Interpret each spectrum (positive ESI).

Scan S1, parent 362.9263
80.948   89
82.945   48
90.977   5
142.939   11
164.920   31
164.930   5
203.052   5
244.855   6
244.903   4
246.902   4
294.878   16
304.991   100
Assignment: Reads as inorganic or metal-containing ion. Retention time: 0.6 min.

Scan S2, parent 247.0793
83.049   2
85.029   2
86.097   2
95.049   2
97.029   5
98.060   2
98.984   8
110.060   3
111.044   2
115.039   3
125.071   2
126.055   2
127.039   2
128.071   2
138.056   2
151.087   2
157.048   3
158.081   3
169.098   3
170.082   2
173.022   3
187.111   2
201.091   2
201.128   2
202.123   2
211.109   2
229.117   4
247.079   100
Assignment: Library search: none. No formula scored well. Low-mass fragments fit 170.082 C8H12NO3+, 151.087 C8H11N2O+, 128.071 C6H10NO2+, 126.055 C6H8NO2+, 125.071 C6H9N2O+, 111.044 C6H7O2+, 110.060 C6H8NO+, 98.060 C5H8NO+, 97.029 C5H5O2+, 95.049 C6H7O+, 85.029 C4H5O2+, 83.049 C5H7O+. Retention time: 0.7 min.

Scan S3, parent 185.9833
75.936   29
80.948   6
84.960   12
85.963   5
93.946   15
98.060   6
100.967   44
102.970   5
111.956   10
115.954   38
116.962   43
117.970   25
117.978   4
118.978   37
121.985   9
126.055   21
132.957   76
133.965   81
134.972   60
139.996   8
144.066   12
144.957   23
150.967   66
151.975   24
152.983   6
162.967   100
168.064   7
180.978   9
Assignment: Reads as inorganic or metal-containing ion. Retention time: 0.6 min.

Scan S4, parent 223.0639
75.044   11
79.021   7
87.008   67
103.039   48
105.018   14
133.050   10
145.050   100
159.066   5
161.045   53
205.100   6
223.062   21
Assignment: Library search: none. No formula scored well. Low-mass fragments fit 161.045 C6H9O5+, 145.050 C6H9O4+, 133.050 C5H9O4+, 105.018 C3H5O4+, 103.039 C4H7O3+, 87.008 C3H3O3+, 75.044 C3H7O2+. Retention time: 0.7 min.

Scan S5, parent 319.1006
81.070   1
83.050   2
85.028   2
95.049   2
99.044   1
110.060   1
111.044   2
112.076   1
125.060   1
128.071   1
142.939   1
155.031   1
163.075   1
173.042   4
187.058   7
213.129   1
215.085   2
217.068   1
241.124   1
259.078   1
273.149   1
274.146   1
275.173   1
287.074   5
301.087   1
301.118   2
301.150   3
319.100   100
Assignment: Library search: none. No formula scored well. Mass differences fit CH4O to 287.074, C5H8O4 to 187.058, C6H10O4 to 173.042. Low-mass fragments fit 128.071 C6H10NO2+, 125.060 C7H9O2+, 112.076 C6H10NO+, 111.044 C6H7O2+, 110.060 C6H8NO+, 99.044 C5H7O2+, 95.049 C6H7O+, 85.028 C4H5O2+, 83.050 C5H7O+, 81.070 C6H9+. Retention time: 0.7 min.

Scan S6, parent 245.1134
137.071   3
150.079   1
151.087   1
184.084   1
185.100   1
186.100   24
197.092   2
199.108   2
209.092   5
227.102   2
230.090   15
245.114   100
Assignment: [M+H]+ of C10H16N2O5, probably Palythine, COC1=C(NCC(=O)O)CC(O)(CO)CC1=N. Class: Carboxylic acids and derivatives. Retention time: 0.7 min.
Candidates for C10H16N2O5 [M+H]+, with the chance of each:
Palythine, COC1=C(NCC(=O)O)CC(O)(CO)CC1=N 79%
not listed 21%
Annotated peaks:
137.071: C7H9N2O+ (loss of C3H8O4)
151.087: C8H11N2O+ (loss of C2H6O4)
197.092: C9H13N2O3+ (loss of CH4O2)
199.108: C9H15N2O3+ (loss of CH2O2)
209.092: C10H13N2O3+ (loss of 2 H2O)
227.102: C10H15N2O4+ (loss of H2O)
230.090: C9H14N2O5+•
245.114: C10H17N2O5+ precursor

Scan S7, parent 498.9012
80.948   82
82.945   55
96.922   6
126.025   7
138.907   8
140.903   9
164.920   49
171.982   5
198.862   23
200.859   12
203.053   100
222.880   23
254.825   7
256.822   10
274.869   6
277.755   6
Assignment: Reads as inorganic or metal-containing ion. Retention time: 0.6 min.

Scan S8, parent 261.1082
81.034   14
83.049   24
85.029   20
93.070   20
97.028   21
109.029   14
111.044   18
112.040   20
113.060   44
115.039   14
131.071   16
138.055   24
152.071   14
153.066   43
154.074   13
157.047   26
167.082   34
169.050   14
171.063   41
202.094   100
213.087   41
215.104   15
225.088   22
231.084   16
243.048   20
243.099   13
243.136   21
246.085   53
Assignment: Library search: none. No formula scored well. Mass differences fit 2 H2O to 225.088, CH2O2 to 215.104. Low-mass fragments fit 169.050 C8H9O4+, 167.082 C8H11N2O2+, 153.066 C7H9N2O2+, 152.071 C8H10NO2+, 138.055 C7H8NO2+, 131.071 C6H11O3+, 115.039 C5H7O3+, 113.060 C6H9O2+, 112.040 C5H6NO2+, 111.044 C6H7O2+, 109.029 C6H5O2+, 97.028 C5H5O2+, 93.070 C7H9+, 85.029 C4H5O2+, 83.049 C5H7O+, 81.034 C5H5O+. Retention time: 0.7 min.

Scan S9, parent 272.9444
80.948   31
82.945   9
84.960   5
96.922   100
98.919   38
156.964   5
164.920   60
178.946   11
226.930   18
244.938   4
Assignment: Reads as inorganic or metal-containing ion. Retention time: 0.6 min.

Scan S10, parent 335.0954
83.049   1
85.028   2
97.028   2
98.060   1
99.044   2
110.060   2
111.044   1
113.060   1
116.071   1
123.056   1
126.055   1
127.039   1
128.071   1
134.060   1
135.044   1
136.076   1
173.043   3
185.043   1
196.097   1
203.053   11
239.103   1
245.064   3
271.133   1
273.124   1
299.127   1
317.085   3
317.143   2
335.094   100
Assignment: Best ion formula, uncertain: C11H20NaO10+. Retention time: 0.7 min.
Annotated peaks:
83.049: C5H7O+
85.028: C4H5O2+
97.028: C5H5O2+
99.044: C5H7O2+
111.044: C6H7O2+
113.060: C6H9O2+
127.039: C6H7O3+
135.044: C8H7O2+
173.043: C5H10NaO5+ (loss of C6H10O5)
185.043: C6H10NaO5+ (loss of C5H10O5)
203.053: C6H12NaO6+ (loss of C5H8O4)
245.064: C8H14NaO7+ (loss of C3H6O3)
317.085: C11H18NaO9+ (loss of H2O)
335.094: C11H20NaO10+ precursor

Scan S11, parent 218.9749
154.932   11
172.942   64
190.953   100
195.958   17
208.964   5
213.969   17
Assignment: Reads as inorganic or metal-containing ion. Retention time: 0.8 min.

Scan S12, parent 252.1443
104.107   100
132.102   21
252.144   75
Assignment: C10H22NO6+; most likely C10H22NO6 as [M]+. No structure assigned. Retention time: 0.8 min.
Candidates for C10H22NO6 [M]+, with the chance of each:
C[N+](C)(C)CCOC(=O)C(O)C(O)C(O)CO (in silico) 20%
not listed 80%
Annotated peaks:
104.107: C5H14NO+ (loss of C5H8O5)
132.102: C6H14NO2+ (loss of C4H8O4)
252.144: C10H22NO6+ precursor

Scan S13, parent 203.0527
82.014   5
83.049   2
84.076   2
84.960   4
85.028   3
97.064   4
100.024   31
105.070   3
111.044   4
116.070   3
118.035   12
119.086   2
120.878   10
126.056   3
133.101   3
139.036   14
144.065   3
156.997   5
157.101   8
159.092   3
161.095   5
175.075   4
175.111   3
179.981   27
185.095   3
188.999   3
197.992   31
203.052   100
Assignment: Best ion formula, uncertain: C6H12NaO6+. A better scan would help confirm this. Retention time: 0.7 min.

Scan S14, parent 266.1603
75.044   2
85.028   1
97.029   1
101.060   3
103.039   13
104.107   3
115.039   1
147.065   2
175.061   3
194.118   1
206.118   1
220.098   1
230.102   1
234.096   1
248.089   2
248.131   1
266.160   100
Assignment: Best ion formula, uncertain: C11H24NO6+. Another ion of the same compound would help confirm this. Retention time: 0.7 min.
Annotated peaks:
75.044: C3H7O2+ (loss of C8H17NO4)
85.028: C4H5O2+ (loss of C7H19NO4)
97.029: C5H5O2+ (loss of C6H19NO4)
101.060: C5H9O2+ (loss of C6H15NO4)
103.039: C4H7O3+ (loss of C7H17NO3)
104.107: C5H14NO+ (loss of C6H10O5)
115.039: C5H7O3+ (loss of C6H17NO3)
147.065: C6H11O4+ (loss of C5H13NO2)
194.118: C11H16NO2+ (loss of H8O4)
266.160: C11H24NO6+ precursor

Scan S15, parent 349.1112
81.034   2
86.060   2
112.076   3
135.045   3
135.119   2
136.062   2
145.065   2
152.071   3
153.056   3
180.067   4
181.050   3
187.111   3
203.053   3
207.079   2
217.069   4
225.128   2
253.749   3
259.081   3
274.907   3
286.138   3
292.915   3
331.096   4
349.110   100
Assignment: Best ion formula, uncertain: C12H22NaO10+. Another ion of the same compound would help confirm this. Retention time: 0.7 min.

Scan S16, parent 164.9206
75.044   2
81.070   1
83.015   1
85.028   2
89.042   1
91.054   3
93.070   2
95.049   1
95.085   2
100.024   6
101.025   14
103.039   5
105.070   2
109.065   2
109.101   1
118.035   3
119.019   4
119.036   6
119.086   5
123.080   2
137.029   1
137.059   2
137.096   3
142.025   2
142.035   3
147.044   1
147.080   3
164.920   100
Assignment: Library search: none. No formula scored well. Retention time: 0.6 min.

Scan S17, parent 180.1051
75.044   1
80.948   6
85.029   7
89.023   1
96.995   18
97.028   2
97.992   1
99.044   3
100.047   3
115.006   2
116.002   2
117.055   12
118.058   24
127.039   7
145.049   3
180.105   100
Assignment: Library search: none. No formula scored well. Low-mass fragments fit 75.044 C3H7O2+. Retention time: 0.6 min.

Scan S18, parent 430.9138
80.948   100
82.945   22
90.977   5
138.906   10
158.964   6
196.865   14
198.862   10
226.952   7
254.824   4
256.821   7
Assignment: Reads as inorganic or metal-containing ion. Retention time: 0.6 min.

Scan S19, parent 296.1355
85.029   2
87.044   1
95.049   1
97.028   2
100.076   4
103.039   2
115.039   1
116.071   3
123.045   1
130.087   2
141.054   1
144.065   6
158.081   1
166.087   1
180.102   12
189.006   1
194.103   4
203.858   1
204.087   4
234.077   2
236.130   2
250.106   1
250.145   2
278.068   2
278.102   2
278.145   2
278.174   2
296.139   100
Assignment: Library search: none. No formula scored well. Low-mass fragments fit 158.081 C7H12NO3+, 144.065 C6H10NO3+, 130.087 C6H12NO2+, 116.071 C5H10NO2+, 115.039 C5H7O3+, 103.039 C4H7O3+, 100.076 C5H10NO+, 97.028 C5H5O2+, 95.049 C6H7O+, 87.044 C4H7O2+, 85.029 C4H5O2+. Retention time: 0.7 min.

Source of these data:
Source given for the study: environmental samples
MS platform: Q Exactive
Method: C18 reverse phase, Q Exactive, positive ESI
Extract: solid phase extraction (PPL), methanol
Material: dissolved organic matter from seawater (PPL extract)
Study: Lab ETNP 2017 and 2018
Keywords: DOM, marine metabolomes
Repository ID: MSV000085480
